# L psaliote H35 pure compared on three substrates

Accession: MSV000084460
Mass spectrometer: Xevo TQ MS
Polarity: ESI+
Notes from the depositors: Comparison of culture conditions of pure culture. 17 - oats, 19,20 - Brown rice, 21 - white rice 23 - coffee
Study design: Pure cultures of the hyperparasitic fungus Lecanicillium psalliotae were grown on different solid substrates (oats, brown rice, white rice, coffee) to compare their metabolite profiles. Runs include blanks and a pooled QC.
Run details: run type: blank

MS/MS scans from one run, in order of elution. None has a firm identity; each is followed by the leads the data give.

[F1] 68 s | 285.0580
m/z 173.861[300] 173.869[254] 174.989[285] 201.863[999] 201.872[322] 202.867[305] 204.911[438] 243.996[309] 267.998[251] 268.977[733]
Reads as inorganic or metal-containing ion.

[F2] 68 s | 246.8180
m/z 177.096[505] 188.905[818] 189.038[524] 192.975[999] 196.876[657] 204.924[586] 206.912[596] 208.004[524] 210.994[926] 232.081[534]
Formula: undetermined. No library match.

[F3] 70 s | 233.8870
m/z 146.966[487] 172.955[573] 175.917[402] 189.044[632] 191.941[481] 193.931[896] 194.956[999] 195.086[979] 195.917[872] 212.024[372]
Reads as inorganic or metal-containing ion.

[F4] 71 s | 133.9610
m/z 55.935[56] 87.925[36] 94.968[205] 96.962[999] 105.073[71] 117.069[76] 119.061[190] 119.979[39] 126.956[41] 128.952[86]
Reads as inorganic or metal-containing ion.

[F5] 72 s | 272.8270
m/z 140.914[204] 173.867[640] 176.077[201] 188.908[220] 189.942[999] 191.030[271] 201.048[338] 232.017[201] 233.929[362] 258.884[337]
Reads as inorganic or metal-containing ion.

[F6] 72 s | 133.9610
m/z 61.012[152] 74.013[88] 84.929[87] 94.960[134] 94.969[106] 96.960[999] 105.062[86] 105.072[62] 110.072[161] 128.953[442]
Reads as inorganic or metal-containing ion.

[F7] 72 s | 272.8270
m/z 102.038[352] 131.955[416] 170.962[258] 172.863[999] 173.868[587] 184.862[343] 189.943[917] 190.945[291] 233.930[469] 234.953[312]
Reads as inorganic or metal-containing ion.

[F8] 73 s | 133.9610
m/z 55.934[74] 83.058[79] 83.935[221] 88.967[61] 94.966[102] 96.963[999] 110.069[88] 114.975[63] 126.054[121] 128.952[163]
Reads as inorganic or metal-containing ion.

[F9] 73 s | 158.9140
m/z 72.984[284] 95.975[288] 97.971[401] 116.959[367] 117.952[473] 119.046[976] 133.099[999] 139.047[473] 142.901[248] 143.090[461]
Formula: undetermined. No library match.

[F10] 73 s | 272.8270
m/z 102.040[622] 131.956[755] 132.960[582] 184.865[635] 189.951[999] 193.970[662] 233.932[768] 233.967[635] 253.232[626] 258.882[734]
Reads as inorganic or metal-containing ion.

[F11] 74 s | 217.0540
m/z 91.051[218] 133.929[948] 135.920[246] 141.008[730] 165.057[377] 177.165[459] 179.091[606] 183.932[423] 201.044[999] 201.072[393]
Formula: undetermined. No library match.

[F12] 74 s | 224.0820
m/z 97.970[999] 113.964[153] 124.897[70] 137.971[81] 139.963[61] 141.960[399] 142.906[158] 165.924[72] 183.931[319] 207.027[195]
Reads as inorganic or metal-containing ion.

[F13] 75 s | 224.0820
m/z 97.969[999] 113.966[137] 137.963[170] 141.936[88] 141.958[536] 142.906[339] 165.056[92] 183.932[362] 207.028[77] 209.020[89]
Reads as inorganic or metal-containing ion.

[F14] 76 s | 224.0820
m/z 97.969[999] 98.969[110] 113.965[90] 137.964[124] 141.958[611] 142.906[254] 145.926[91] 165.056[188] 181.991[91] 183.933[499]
Reads as inorganic or metal-containing ion.

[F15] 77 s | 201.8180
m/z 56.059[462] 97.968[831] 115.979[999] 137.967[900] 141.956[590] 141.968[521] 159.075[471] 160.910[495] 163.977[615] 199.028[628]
Reads as inorganic or metal-containing ion.

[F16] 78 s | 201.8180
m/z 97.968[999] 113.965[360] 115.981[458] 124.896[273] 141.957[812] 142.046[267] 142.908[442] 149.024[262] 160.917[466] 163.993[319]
Reads as inorganic or metal-containing ion.

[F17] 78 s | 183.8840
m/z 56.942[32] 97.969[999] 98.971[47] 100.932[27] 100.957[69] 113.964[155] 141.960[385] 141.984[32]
Reads as inorganic or metal-containing ion.

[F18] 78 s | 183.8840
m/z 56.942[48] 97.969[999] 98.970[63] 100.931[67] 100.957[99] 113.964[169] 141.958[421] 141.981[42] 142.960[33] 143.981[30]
Reads as inorganic or metal-containing ion.

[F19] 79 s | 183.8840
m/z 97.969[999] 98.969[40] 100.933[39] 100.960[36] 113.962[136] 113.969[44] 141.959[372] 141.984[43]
Reads as inorganic or metal-containing ion.

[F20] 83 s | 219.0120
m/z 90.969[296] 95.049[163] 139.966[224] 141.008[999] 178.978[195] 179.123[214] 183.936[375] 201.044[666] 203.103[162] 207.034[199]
Formula: undetermined. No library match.

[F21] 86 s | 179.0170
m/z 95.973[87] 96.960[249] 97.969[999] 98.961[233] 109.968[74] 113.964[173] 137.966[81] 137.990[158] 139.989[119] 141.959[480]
Reads as inorganic or metal-containing ion.

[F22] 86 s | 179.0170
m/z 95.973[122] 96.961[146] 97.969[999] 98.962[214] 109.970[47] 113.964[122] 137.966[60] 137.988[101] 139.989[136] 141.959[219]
Reads as inorganic or metal-containing ion.

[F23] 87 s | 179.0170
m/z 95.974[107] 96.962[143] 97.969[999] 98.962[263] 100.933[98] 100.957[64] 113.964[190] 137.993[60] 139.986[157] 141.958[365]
Reads as inorganic or metal-containing ion.

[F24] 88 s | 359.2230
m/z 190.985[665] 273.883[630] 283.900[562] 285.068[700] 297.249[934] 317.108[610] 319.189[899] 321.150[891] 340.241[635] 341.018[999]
Tentative composition C22H31O4+. This scan alone may not settle the call.

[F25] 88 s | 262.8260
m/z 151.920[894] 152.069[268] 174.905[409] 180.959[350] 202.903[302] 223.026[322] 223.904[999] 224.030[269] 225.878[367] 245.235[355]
Reads as inorganic or metal-containing ion.

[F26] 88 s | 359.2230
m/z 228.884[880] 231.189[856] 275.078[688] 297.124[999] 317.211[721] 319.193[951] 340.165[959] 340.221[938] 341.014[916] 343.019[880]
Tentative composition C22H31O4+.

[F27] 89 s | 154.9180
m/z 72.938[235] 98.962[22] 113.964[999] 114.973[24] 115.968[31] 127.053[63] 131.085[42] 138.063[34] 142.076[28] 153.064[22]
Reads as inorganic or metal-containing ion. This scan alone may not settle the call.

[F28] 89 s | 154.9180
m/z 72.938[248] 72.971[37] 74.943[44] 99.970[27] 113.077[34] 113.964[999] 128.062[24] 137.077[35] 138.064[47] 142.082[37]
Reads as inorganic or metal-containing ion. This scan alone may not settle the call.

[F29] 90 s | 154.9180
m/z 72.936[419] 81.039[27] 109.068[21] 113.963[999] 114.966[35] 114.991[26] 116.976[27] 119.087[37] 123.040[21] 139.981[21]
Reads as inorganic or metal-containing ion.

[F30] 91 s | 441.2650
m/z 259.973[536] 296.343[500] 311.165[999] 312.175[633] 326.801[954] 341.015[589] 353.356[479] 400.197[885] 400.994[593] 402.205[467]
Tentative composition C27H37O5+. Much of the strong signal is not assigned to this ion.

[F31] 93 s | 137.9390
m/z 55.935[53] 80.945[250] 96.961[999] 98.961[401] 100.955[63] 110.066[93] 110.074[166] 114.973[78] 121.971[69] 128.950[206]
Reads as inorganic or metal-containing ion.

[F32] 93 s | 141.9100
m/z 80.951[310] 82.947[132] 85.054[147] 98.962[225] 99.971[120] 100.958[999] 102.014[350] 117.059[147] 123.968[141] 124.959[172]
Reads as inorganic or metal-containing ion.

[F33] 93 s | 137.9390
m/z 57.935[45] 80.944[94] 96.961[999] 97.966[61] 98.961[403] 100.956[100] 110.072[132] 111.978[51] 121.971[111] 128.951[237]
Reads as inorganic or metal-containing ion.

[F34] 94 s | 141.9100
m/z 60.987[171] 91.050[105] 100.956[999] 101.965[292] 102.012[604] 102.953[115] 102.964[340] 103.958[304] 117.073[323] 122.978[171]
Reads as inorganic or metal-containing ion.
